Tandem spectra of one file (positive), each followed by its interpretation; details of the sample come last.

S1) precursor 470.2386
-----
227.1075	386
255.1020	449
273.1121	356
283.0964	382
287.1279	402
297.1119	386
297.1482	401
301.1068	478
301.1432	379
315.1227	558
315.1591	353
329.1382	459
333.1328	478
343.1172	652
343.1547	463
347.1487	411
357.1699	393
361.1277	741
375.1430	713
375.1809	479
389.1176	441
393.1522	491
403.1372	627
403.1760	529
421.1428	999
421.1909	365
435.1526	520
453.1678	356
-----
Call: Ion C23H36NO9+, likely [M+NH4]+ of C23H32O9; structure open. Much of the strong signal is not assigned to this ion. Elutes at 450 s.

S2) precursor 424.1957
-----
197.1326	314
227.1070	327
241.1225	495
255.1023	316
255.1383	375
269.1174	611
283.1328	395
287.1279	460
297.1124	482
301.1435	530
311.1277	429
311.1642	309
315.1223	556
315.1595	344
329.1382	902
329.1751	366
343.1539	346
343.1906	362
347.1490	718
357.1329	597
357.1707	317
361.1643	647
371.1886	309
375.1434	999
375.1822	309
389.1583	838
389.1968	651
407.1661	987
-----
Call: Ion C21H30NO8+, likely [M+NH4]+ of C21H26O8; structure open. Elutes at 457 s.

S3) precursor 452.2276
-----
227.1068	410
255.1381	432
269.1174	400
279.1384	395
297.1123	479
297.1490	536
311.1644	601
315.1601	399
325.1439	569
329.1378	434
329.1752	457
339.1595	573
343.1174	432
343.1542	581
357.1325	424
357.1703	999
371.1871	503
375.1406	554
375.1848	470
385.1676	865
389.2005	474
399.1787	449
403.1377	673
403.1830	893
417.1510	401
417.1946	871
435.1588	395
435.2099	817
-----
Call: Ion C23H34NO8+, likely [M+NH4]+ of C23H30O8; structure open. Elutes at 460 s.

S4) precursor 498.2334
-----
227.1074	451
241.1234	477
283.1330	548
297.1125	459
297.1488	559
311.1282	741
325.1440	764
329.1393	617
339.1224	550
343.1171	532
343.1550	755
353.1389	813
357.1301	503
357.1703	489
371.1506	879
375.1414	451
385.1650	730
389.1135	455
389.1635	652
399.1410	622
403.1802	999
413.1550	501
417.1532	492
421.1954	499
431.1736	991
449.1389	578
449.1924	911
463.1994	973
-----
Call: Ion formula C24H36NO10+; adduct and structure open. This scan alone may not settle the call. Elutes at 453 s.

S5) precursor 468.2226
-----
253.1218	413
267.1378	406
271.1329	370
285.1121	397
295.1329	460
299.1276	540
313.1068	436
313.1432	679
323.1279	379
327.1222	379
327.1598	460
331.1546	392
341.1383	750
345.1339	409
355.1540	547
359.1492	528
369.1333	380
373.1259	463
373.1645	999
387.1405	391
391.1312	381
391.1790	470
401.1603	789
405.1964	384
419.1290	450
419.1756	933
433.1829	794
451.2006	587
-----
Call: Ion C23H34NO9+, likely [M+NH4]+ of C23H30O9; structure open. Elutes at 457 s.

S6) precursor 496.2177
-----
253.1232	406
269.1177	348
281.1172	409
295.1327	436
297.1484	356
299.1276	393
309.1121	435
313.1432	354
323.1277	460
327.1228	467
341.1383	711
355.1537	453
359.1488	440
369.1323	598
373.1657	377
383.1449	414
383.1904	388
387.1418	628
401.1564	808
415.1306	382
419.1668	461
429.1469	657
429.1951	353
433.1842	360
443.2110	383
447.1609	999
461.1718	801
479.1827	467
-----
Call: Ion C24H34NO10+, likely [M+NH4]+ of C24H30O10; structure open. Elutes at 458 s.

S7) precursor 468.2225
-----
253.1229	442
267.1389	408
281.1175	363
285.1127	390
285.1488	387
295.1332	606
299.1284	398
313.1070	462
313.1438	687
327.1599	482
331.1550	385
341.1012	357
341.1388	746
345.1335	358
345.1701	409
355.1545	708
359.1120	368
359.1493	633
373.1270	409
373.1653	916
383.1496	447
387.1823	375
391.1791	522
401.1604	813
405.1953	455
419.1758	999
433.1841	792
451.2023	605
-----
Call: Ion C23H34NO9+, likely [M+NH4]+ of C23H30O9; structure open. Elutes at 451 s.

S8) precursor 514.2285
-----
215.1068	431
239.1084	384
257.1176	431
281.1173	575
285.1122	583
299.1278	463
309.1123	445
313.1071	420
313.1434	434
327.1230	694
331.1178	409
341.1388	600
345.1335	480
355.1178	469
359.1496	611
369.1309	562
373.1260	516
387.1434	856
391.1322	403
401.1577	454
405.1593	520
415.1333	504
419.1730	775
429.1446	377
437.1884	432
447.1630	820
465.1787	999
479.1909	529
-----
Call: Best ion formula, uncertain: C24H36NO11+. Elutes at 449 s.

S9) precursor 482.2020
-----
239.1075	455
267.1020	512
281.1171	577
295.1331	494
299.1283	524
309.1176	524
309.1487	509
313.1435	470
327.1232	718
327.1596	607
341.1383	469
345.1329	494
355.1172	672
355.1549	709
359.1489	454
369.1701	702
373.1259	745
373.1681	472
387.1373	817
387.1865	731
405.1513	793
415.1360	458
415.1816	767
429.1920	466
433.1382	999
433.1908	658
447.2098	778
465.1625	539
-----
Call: Ion C23H32NO10+, likely [M+NH4]+ of C23H28O10; structure open. Elutes at 454 s.

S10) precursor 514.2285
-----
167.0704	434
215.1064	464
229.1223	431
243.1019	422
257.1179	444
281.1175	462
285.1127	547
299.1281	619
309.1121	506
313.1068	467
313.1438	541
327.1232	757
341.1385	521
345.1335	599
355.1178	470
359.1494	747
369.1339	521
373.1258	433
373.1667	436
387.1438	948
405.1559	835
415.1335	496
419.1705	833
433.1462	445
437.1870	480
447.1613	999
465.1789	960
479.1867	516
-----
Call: Best ion formula, uncertain: C24H36NO11+. Elutes at 462 s.

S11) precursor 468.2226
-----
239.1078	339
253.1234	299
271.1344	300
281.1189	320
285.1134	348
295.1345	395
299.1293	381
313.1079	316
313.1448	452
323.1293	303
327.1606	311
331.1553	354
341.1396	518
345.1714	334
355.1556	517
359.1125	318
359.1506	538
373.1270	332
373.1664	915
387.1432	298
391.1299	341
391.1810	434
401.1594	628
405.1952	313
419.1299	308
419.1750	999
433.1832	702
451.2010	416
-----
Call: Ion C23H34NO9+, likely [M+NH4]+ of C23H30O9; structure open. Elutes at 463 s.

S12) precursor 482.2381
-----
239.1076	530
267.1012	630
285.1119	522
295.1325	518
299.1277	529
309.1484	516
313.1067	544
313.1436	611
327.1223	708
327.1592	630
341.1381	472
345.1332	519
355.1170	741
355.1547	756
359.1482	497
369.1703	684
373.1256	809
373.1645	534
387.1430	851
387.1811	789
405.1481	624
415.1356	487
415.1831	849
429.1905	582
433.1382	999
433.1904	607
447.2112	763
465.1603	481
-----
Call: Ion formula C24H36NO9+; adduct and structure open. This scan alone may not settle the call. Much of the strong signal is not assigned to this ion. Elutes at 457 s.

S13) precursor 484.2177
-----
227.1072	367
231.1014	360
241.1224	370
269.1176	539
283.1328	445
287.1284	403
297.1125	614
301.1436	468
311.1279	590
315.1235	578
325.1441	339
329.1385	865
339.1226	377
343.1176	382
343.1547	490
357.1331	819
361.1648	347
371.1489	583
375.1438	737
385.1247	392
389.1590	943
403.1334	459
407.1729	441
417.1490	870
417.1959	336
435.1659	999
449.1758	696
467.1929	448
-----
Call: Ion C23H34NO10+, likely [M+NH4]+ of C23H30O10; structure open. Elutes at 457 s.

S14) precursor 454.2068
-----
211.1124	285 [C15H15O+]
239.1075	328 [C16H15O2+]
253.1234	306
257.1171	381 [C16H17O3+]
267.1020	298
271.1331	366 [C17H19O3+]
281.1175	353
285.1123	290
299.1281	620
313.1436	371 [C19H21O4+]
317.1386	424 [C18H21O5+]
327.1228	521 [C19H19O5+]
327.1594	314 [C20H23O4+]
331.1541	369 [C19H23O5+]
341.1383	469 [C20H21O5+]
341.1753	332 [C21H25O4+]
345.1334	641 [C19H21O6+]
359.1486	880
359.1865	351 [C21H27O5+ (CH5NO4 lost)]
373.1271	313
377.1599	648 [C20H25O7+ (C2H7NO2 lost)]
387.1434	628
387.1820	352
391.1754	344 [C21H27O7+ (CH5NO2 lost)]
405.1528	999
419.1613	534
419.2086	426
437.1787	547
-----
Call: Ion C22H32NO9+, likely [M+NH4]+ of C22H28O9; structure open. Elutes at 458 s.

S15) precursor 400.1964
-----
157.1013	200 [C12H13+]
203.1066	325 [C13H15O2+]
213.0912	242 [C14H13O2+]
217.0867	227 [C13H13O3+]
217.1220	337 [C14H17O2+]
227.1073	233
231.1019	374
231.1372	207
245.1172	603
259.0967	252
259.1331	322 [C16H19O3+]
263.1278	315 [C15H19O4+]
273.1122	546 [C16H17O4+]
277.1074	202
277.1435	305 [C16H21O4+]
287.1281	345 [C17H19O4+]
291.1226	561 [C16H19O5+]
301.1073	226 [C17H17O5+ (C2H13NO3 lost)]
305.1382	805
309.1331	227
319.1174	344
319.1542	263 [C18H23O5+ (CH7NO3 lost)]
323.1490	518 [C17H23O6+ (C2H7NO2 lost)]
333.1331	564 [C18H21O6+ (CH9NO2 lost)]
337.1646	336 [C18H25O6+ (CH5NO2 lost)]
351.1436	999
365.1591	555
383.1704	439 [C19H27O8+ (NH3 lost)]
-----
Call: Ion C19H30NO8+, likely [M+NH4]+ of C19H26O8; structure open. Elutes at 463 s.

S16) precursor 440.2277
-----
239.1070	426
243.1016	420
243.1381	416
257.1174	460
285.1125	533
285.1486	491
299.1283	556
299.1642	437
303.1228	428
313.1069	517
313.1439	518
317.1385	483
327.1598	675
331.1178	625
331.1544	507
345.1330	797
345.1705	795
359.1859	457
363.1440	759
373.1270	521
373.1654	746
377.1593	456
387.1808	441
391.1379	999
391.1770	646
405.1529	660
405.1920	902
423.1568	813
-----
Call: Ion C22H34NO8+, likely [M+NH4]+ of C22H30O8; structure open. Elutes at 450 s.

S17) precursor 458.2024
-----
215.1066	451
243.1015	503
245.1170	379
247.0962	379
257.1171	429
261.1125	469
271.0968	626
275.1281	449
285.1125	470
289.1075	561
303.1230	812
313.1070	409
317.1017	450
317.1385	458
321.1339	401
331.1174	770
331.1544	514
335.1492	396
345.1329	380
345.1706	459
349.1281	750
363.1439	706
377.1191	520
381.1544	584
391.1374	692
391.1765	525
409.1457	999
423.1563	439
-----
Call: Ion C21H32NO10+, likely [M+NH4]+ of C21H28O10; structure open. Elutes at 458 s.

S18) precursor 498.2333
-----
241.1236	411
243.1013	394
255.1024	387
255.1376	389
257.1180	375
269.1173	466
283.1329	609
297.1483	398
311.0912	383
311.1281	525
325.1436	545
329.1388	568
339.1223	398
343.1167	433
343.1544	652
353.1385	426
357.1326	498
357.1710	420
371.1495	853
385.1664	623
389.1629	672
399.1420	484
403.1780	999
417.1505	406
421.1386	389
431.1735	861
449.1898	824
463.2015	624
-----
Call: Ion C24H36NO10+, likely [M+NH4]+ of C24H32O10; structure open. Elutes at 459 s.

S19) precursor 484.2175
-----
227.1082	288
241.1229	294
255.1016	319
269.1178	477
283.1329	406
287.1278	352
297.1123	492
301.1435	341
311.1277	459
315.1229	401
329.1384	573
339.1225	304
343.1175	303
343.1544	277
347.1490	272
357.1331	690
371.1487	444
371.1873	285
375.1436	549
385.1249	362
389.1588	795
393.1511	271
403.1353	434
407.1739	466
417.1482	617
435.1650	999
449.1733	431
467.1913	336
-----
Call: Ion C23H34NO10+, likely [M+NH4]+ of C23H30O10; structure open. Elutes at 463 s.

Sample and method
Source given for the study: environmental samples
Mass spectrometer: Q Exactive
Setting: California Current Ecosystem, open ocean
Extract: solid-phase extraction, PPL cartridge
Material: seawater dissolved organic matter
Project: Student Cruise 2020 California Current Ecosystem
